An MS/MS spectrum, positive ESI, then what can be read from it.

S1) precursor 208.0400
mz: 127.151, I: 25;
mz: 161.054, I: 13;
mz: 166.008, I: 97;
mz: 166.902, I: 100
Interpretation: Likely inorganic or metal-containing ion. A better scan would help confirm this. tR 22.8 min.

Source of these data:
Species: Thalassiosira pseudonana
MS platform: Thermo Scientific LTQ FT Ultra
Extract: 90:10 water:acetonitrile
Method: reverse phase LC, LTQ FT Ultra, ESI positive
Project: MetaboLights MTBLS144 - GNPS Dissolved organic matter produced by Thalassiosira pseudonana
